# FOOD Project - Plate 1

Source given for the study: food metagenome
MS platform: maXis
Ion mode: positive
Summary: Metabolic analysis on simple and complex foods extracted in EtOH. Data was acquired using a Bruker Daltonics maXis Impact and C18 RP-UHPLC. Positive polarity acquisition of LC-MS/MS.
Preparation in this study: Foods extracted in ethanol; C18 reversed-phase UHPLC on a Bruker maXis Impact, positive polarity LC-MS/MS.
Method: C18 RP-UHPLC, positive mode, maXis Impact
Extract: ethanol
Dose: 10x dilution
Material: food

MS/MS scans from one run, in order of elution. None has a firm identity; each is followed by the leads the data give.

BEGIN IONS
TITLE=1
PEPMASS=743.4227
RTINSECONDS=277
85.029 518 C4H5O2+
129.054 993 C6H9O3+
135.117 302 C10H15+
147.065 695 C6H11O4+
149.133 352 C11H17+
159.117 282 C12H15+
161.133 360 C12H17+
201.164 290 C15H21+
215.180 260 C16H23+
239.091 290 C12H15O5+
269.226 345 C20H29+
271.242 999 C20H31+
399.292 316 C26H39O3+
417.300 511 C26H41O4+
END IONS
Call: C38H63O14+; most likely C38H62O14 as [M+H]+. No structure assigned. Class: Prenol lipids. Confidence 0.77.

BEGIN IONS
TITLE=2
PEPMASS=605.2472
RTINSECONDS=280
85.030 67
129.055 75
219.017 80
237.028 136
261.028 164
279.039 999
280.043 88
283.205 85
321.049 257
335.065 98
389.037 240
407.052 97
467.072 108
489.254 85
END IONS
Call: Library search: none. No formula scored well. Fragments with one fitting formula: 129.055 C6H9O3+.

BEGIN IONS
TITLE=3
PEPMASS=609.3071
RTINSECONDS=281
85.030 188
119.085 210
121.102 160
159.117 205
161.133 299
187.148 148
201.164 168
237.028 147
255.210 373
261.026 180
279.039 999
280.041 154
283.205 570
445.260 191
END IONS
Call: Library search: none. No formula scored well. Fragments with one fitting formula: 161.133 C12H17+, 159.117 C12H15+, 119.085 C9H11+.

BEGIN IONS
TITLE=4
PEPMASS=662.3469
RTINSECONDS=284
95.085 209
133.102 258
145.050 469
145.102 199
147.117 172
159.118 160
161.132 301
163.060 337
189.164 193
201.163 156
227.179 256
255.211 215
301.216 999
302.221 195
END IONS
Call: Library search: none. No formula scored well. Fragments with one fitting formula: 147.117 C11H15+, 145.102 C11H13+, 133.102 C10H13+, 95.085 C7H11+.

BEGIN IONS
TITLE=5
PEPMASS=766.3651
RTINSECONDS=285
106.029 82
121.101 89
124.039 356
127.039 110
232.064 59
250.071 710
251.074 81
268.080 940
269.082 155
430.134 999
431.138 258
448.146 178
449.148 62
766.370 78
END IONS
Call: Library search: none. No formula scored well. Fragments with one fitting formula: 124.039 C6H6NO2+, 121.101 C9H13+.

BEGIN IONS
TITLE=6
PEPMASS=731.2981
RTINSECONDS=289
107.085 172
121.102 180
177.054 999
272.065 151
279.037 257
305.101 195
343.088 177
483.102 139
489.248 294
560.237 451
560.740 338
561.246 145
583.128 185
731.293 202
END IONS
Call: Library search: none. No formula scored well. Fragments with one fitting formula: 121.102 C9H13+, 107.085 C8H11+.

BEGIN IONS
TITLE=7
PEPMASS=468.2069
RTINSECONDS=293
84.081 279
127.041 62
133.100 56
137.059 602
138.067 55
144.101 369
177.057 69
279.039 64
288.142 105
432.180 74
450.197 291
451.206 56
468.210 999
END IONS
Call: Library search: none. Formula candidates: C24H30N5O3S+, score 0.43. Precursor loses H2O to 450.197, C12H20O10 to 144.101. Fragments with one fitting formula: 138.067 C6H8N3O+, 84.081 C5H10N+.

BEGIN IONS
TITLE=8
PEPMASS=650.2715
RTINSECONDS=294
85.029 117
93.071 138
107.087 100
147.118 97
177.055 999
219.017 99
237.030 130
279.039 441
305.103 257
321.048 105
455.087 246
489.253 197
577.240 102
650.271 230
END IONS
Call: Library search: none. No formula scored well. Fragments with one fitting formula: 147.118 C11H15+, 93.071 C7H9+.

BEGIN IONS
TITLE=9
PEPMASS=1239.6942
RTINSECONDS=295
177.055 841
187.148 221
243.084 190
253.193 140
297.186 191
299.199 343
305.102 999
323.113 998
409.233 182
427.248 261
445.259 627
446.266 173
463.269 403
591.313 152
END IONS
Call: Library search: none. No formula scored well.

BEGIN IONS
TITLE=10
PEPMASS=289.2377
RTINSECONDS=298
81.071 420 C6H9+
83.086 292 C6H11+
93.070 385 C7H9+
95.086 999 C7H11+
97.102 342 C7H13+
107.086 310 C8H11+
109.102 542 C8H13+
119.086 260 C9H11+
121.101 470 C9H13+
133.102 375 C10H13+
135.117 675 C10H15+
147.118 282 C11H15+
161.133 276
217.195 330 C16H25+
END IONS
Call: C16H33O4+; most likely C16H32O4 as [M+H]+. No structure assigned. Confidence 1.00.
Chance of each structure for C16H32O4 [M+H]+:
- 9,16-dihydroxy-palmitic acid, O=C(O)CCCCCCCC(O)CCCCCCCO 6%
- 10,16-dihydroxyhexadecanoic acid, O=C(O)CCCCCCCCC(O)CCCCCCO 5%
- 8,16-dihydroxyhexadecanoic acid, O=C(O)CCCCCCC(O)CCCCCCCCO 4%
- something else 85%

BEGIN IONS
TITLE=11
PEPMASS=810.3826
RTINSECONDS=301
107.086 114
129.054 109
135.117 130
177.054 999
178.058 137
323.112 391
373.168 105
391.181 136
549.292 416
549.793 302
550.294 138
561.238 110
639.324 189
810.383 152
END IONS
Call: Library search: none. No formula scored well. Fragments with one fitting formula: 135.117 C10H15+, 107.086 C8H11+.

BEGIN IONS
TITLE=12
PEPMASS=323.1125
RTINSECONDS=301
85.029 114 C4H5O2+
97.027 37
99.045 21
109.027 25
117.033 152
127.040 44 C6H7O3+
137.060 42 C8H9O2+
145.028 848 C9H5O2+
146.032 47
149.060 143 C9H9O2+
170.088 21
177.055 999 C10H9O3+
178.058 72
277.099 35
END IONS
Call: Tentatively COc1cc(C=CC(=O)OC2C(C)OC(O)C(O)C2O)ccc1O or a related isomer (C16H20O8, [M+H-H2O]+). Class: Cinnamic acids and derivatives. Confidence 0.52.
Chance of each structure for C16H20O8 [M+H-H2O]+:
- COc1cc(C=CC(=O)OC2C(C)OC(O)C(O)C2O)ccc1O 40%
- COc1cc(C=CC(=O)OC2C(O)C(C)OC(O)C2O)ccc1O 6%
- COc1cc(C=CC(=O)OC2C(O)OC(C)C(O)C2O)ccc1O 6%
- something else 48%

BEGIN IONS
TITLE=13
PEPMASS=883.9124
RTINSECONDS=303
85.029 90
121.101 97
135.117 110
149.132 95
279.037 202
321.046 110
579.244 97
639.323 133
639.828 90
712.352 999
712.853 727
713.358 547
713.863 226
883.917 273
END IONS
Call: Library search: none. No formula scored well. Fragments with one fitting formula: 149.132 C11H17+, 135.117 C10H15+, 121.101 C9H13+.

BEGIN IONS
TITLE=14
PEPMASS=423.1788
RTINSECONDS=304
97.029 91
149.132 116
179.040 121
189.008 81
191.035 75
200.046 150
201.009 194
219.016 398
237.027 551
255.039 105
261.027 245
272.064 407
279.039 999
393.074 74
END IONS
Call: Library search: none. No formula scored well. Fragments with one fitting formula: 149.132 C11H17+, 97.029 C5H5O2+.

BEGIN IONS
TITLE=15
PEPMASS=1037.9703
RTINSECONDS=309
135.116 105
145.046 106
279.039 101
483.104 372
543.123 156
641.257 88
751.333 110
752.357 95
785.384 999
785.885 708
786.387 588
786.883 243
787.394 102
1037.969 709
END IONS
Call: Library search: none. No formula scored well.

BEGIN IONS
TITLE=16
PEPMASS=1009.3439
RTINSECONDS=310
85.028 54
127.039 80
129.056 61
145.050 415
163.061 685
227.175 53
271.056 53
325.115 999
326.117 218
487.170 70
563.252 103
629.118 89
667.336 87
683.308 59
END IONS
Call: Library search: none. No formula scored well. Fragments with one fitting formula: 127.039 C6H7O3+, 85.028 C4H5O2+.

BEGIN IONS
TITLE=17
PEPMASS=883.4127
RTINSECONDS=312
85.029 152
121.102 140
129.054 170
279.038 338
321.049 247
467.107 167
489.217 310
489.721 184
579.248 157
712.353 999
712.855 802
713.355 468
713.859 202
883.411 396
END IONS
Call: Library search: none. No formula scored well. Fragments with one fitting formula: 121.102 C9H13+, 85.029 C4H5O2+.

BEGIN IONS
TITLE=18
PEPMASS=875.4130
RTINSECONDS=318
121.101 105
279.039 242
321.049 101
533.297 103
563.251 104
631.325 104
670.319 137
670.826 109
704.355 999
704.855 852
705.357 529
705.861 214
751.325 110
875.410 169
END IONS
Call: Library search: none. No formula scored well. Fragments with one fitting formula: 121.101 C9H13+.

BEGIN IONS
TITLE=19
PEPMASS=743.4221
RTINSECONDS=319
85.029 396 C4H5O2+
111.044 250 C6H7O2+
121.102 230 C9H13+
129.054 806 C6H9O3+
147.065 550 C6H11O4+
149.133 363 C11H17+
201.163 240 C15H21+
215.179 252 C16H23+
239.092 253 C12H15O5+
269.226 234 C20H29+
271.241 999
272.246 260
399.288 378
417.300 555 C26H41O4+
END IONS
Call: C38H63O14+; most likely C38H62O14 as [M+H]+. No structure assigned. Class: Prenol lipids. Confidence 0.77.

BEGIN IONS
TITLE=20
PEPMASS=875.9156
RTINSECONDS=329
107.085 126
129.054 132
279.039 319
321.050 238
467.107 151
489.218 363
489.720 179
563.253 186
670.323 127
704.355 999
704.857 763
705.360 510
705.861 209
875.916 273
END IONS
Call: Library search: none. No formula scored well. Fragments with one fitting formula: 107.085 C8H11+.

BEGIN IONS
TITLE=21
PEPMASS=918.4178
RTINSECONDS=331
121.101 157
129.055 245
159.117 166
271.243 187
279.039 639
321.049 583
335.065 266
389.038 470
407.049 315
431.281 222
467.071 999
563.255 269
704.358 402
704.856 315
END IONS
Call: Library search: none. No formula scored well. Fragments with one fitting formula: 159.117 C12H15+, 129.055 C6H9O3+.

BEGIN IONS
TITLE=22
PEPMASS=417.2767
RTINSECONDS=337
117.034 47 C8H5O+
145.029 366 C9H5O2+
146.031 48
149.060 62 C9H9O2+
177.055 999 C10H9O3+
178.057 107
179.061 15
224.201 102 C14H26NO+
241.227 142
242.230 37
END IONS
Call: C24H37N2O4+; most likely C24H36N2O4 as [M+H]+. No structure assigned. Confidence 0.84.
Chance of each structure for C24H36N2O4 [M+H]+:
- C=CCCCCCCCC(=O)NCCCCNC(=O)C=Cc1ccc(O)c(OC)c1 (in silico) 20%
- something else 80%

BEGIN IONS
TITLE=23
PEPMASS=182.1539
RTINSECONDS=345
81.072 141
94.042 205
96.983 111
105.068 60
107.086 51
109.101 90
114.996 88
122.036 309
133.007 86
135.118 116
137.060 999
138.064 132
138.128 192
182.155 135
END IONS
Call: C11H20NO+; most likely C11H19NO as [M+H]+. No structure assigned. Some main peaks are unassigned, so the spectrum may be mixed.

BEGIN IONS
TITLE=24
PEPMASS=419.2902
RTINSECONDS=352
117.033 42 C8H5O+
145.028 370 C9H5O2+
146.031 38
149.058 32
177.055 999 C10H9O3+
178.057 98
179.059 13
226.216 108 C14H28NO+
227.220 12
243.243 147 C14H31N2O+
244.246 19
END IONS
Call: C24H39N2O4+; most likely C24H38N2O4 as [M+H]+. No structure assigned. Confidence 0.84.

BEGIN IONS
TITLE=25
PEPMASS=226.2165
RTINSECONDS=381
69.072 175
83.086 158 C6H11+
86.060 294 C4H8NO+
100.076 404 C5H10NO+
107.085 126 C8H11+
114.091 232 C6H12NO+
128.106 145 C7H14NO+
135.115 181
142.123 608 C8H16NO+
143.125 141
156.138 989 C9H18NO+
170.154 945 C10H20NO+
184.170 247 C11H22NO+
226.217 999 C14H28NO+ precursor
END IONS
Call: A weak lead: FA 10:1 amide of isobutylamine, C14H27NO, [M+H]+. Confidence 0.62.

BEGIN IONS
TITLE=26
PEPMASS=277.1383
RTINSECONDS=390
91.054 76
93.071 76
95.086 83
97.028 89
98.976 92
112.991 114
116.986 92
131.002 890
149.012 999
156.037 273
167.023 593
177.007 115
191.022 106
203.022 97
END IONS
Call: Reads as calcium adduct ion (CaC11H27NO2S+). Confidence 0.58.

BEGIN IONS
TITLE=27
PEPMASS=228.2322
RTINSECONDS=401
88.076 72 C4H10NO+
102.092 72 C5H12NO+
116.106 47 C6H14NO+
130.123 42 C7H16NO+
144.141 20
154.158 21
158.156 127
172.170 999 C10H22NO+
173.175 119
228.233 658 C14H30NO+ precursor
END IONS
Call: Tentatively N-butyldecanamide, CCCCCCCCCC(=O)NCCCC or a related isomer (C14H29NO, [M+H]+). Class: Fatty Acyls. Confidence 0.50.
Chance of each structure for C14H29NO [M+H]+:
- N-butyldecanamide, CCCCCCCCCC(=O)NCCCC 23%
- something else 77%

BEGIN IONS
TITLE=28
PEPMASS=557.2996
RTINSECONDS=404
71.086 55 C5H11+
81.072 49
83.088 76
85.103 56
95.086 102 C7H11+
109.102 107 C8H13+
221.225 84
239.237 721 C16H31O+
240.239 117
257.247 141
275.257 105
313.273 999 C19H37O3+
314.278 219
331.285 81 C19H39O4+
END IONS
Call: A weak lead: SQMG 16:0, C25H48O11S, [M+H]+. Confidence 0.66.

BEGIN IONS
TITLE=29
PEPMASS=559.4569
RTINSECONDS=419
95.086 340 C7H11+
109.102 236 C8H13+
121.101 405 C9H13+
123.116 251 C9H15+
135.117 554 C10H15+
137.132 242 C10H17+
147.117 272 C11H15+
161.133 230 C12H17+
217.194 958
235.205 999
253.215 624
469.404 246 C32H53O2+
487.413 560
505.425 415 C32H57O4+
END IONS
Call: C32H63O7+; most likely C32H62O7 as [M+H]+. No structure assigned. Confidence 0.95.
Chance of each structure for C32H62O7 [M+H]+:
- O=C(O)CCCCCCCCC(O)CCCCCCOC(=O)CCCCCCCCC(O)CCCCCCO 17%
- O=C(O)CCCCCCCCC(CCCCCCO)OC(=O)CCCCCCCCC(O)CCCCCCO 6%
- something else 77%
